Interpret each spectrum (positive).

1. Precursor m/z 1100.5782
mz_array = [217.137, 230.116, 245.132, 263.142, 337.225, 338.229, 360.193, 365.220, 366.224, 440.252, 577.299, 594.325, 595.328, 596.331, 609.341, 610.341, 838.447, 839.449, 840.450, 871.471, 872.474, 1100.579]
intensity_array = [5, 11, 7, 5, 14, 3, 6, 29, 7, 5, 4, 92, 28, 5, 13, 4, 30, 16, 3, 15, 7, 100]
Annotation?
Composition C55H78N11O13+; not identified further. Class: Carboxylic acids and derivatives. It comes off at 3.6 min.

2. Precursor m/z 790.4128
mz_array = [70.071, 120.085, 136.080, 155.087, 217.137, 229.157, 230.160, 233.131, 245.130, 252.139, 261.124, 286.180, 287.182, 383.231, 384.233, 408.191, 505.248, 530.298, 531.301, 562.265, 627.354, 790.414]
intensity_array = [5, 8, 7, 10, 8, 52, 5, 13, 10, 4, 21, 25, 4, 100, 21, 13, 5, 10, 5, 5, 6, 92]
annotation = ["", "", "", "C12H11+", "", "", "", "", "C14H17N2O2+", "C17H18NO+", "C14H17N2O3+", "", "", "", "", "", "", "", "", "", "", "C41H56N7O9+ (precursor)"]
Which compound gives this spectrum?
[M+H]+ of C41H55N7O9; probably CCC(C)C(NC(=O)C1CCCN1C(=O)CNC(=O)C1CCCN1C(=O)C(Cc1ccccc1)NC(=O)C1CCCN1C(=O)C(N)Cc1ccc(O)cc1)C(=O)O or a near isomer. It comes off at 3.7 min.
Chance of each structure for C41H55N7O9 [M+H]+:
CCC(C)C(NC(=O)C1CCCN1C(=O)CNC(=O)C1CCCN1C(=O)C(Cc1ccccc1)NC(=O)C1CCCN1C(=O)C(N)Cc1ccc(O)cc1)C(=O)O 72%
other 28%

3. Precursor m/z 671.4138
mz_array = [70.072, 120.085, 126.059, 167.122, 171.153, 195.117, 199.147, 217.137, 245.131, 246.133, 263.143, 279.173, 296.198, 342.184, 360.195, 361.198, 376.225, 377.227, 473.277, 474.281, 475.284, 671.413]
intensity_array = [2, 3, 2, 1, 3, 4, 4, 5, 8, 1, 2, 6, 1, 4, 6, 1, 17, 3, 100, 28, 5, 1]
annotation = ["", "", "", "", "", "", "C15H19+", "", "C19H17+", "", "", "", "", "", "", "", "", "", "C25H37N4O5+", "", "", "C35H55N6O7+ (precursor)"]
What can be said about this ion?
[M+H]+ of C35H54N6O7; a weak lead is CC(C)CC(NC(=O)C(Cc1ccccc1)NC(=O)C1CCCN1C(=O)C1CCCN1C(=O)C(NC(=O)C(N)C(C)C)C(C)C)C(=O)O or something close to it. Class: Polypeptides. It comes off at 3.8 min.
Chance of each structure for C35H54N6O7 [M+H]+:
CC(C)CC(NC(=O)C(Cc1ccccc1)NC(=O)C1CCCN1C(=O)C1CCCN1C(=O)C(NC(=O)C(N)C(C)C)C(C)C)C(=O)O 58%
CCC(C)C(NC(=O)C(Cc1ccccc1)NC(=O)C1CCCN1C(=O)C1CCCN1C(=O)C(NC(=O)C(N)C(C)C)C(C)C)C(=O)O (in silico) 5%
other 37%

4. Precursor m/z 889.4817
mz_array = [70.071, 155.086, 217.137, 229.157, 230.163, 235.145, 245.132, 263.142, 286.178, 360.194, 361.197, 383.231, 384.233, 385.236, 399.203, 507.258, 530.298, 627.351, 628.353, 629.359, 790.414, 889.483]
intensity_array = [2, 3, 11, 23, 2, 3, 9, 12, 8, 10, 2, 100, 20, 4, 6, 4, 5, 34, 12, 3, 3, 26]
annotation = ["", "", "", "", "", "", "", "C19H19O+", "", "", "", "", "", "", "", "", "", "", "", "", "", "C46H65N8O10+ (precursor)"]
What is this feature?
[M+H]+ of C46H64N8O10; a weak lead is CCC(C)C(NC(=O)C1CCCN1C(=O)CNC(=O)C1CCCN1C(=O)C(Cc1ccccc1)NC(=O)C1CCCN1C(=O)C(Cc1ccc(O)cc1)NC(=O)C(N)C(C)C)C(=O)O or something close to it. Class: Carboxylic acids and derivatives. It comes off at 3.8 min.
Chance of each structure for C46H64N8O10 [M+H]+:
CCC(C)C(NC(=O)C1CCCN1C(=O)CNC(=O)C1CCCN1C(=O)C(Cc1ccccc1)NC(=O)C1CCCN1C(=O)C(Cc1ccc(O)cc1)NC(=O)C(N)C(C)C)C(=O)O 38%
other 62%

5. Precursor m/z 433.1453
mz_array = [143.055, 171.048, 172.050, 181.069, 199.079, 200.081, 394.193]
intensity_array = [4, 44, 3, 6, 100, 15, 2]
annotation = ["", "C8H11O2S+", "", "C10H13OS+", "C10H15O2S+", "", ""]
Identity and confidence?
[M+H]+ of C21H24N2O6S, probably CCOc1ccc2ccccc2c1C(=O)NC(C(=O)O)C1NC(C(=O)O)C(C)(C)S1. It comes off at 4.1 min.
Chance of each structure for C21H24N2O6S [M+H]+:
CCOc1ccc2ccccc2c1C(=O)NC(C(=O)O)C1NC(C(=O)O)C(C)(C)S1 70%
other 30%

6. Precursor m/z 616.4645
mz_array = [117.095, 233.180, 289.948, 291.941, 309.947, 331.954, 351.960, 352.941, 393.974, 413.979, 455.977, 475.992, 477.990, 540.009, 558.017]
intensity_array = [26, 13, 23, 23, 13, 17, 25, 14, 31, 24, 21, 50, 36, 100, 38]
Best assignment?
Composition C30H66NO11+; not identified further. A better scan would help confirm this. Much of the strong signal is not assigned to this ion. It comes off at 4.9 min.

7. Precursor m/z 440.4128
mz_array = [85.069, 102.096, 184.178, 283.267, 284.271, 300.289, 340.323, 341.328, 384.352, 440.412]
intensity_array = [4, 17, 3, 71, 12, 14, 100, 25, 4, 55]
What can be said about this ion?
C27H54NO3+; most likely C27H53NO3 as [M+H]+. No structure assigned. It comes off at 5.9 min.

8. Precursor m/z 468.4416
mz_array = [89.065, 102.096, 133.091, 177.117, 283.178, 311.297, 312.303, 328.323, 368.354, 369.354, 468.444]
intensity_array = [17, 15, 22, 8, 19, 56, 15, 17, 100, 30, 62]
annotation = ["", "", "", "", "", "C20H39O2+", "", "C20H42NO2+", "C23H46NO2+", "C27H45+ (loss of C2H13NO3)", "C29H58NO3+ (precursor)"]
Annotation?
[M+H]+ of C29H57NO3; a weak lead is CCCCCCCCCCCCCCCCCC(=O)OCCN1C(C)(C)CC(O)CC1(C)C or something close to it. Class: Fatty Acyls. It comes off at 6.3 min.
Chance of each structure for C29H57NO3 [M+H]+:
CCCCCCCCCCCCCCCCCC(=O)OCCN1C(C)(C)CC(O)CC1(C)C 60%
other 40%

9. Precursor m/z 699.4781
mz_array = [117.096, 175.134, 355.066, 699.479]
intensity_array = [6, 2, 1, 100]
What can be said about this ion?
Reads as siloxane background ion. A better scan would help confirm this. It comes off at 7.4 min.

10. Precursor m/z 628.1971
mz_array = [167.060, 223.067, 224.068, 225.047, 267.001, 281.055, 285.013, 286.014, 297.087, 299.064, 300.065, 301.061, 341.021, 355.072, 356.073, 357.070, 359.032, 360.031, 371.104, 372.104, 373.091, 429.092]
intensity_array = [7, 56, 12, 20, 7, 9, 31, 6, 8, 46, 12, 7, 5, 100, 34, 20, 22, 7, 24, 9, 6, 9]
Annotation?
Reads as siloxane background ion. It comes off at 7.6 min.

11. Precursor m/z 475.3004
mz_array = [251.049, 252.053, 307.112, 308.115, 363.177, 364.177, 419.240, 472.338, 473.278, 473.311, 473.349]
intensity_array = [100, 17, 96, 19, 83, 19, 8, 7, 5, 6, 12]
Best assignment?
C28H44O4P+; most likely C28H43O4P as [M+H]+. No structure assigned. It comes off at 7.7 min.

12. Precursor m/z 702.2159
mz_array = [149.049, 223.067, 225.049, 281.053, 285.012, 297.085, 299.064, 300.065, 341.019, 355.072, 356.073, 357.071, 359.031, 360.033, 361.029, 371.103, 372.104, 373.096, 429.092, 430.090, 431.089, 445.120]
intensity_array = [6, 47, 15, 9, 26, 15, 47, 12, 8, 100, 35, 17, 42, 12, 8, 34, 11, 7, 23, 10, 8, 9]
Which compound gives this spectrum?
Reads as siloxane background ion. It comes off at 8.0 min.

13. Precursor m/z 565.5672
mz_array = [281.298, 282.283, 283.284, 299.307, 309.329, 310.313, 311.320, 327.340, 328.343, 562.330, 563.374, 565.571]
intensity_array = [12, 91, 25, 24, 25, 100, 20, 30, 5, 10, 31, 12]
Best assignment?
Best ion formula, uncertain: C36H73N2O2+. A better scan would help confirm this. It comes off at 8.2 min.

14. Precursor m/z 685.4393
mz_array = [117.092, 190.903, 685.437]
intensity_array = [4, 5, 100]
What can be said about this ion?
Composition C42H63NaO4P+; not identified further. This ion alone may not settle the call. It comes off at 8.3 min.

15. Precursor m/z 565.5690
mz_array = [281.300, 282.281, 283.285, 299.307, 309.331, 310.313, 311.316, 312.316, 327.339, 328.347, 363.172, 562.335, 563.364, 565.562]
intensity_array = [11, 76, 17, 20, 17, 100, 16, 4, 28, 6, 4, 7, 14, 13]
annotation = ["", "C18H36NO+", "", "C18H39N2O+", "", "C20H40NO+", "", "", "C20H43N2O+", "", "", "", "", "C36H73N2O2+ (precursor)"]
Annotation?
[M+H]+ of C36H72N2O2; probably N-[2-(hexadecanoylamino)ethyl]octadecanamide, CCCCCCCCCCCCCCCCCC(=O)NCCNC(=O)CCCCCCCCCCCCCCC or a near isomer. Class: Fatty Acyls. It comes off at 8.3 min.
Chance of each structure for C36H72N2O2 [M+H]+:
N-[2-(hexadecanoylamino)ethyl]octadecanamide, CCCCCCCCCCCCCCCCCC(=O)NCCNC(=O)CCCCCCCCCCCCCCC 73%
other 27%

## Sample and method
Organism: Staphylococcus aureus
Mass spectrometer: maXis
Preparation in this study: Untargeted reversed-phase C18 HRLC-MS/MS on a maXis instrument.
Study design: Untargeted metabolomics of Staphylococcus aureus grown in cation-adjusted Mueller-Hinton broth (CA-MHB) as part of an antimicrobial resistance metabolomics project.
Sample metadata: method: RP-C18 untargeted HRLC-MS/MS, maXis; medium: CA-MHB
Title: UCSD U01 iARM Set01 COM01 CA-MHB Metabolomics Untargeted RP-C18
Repository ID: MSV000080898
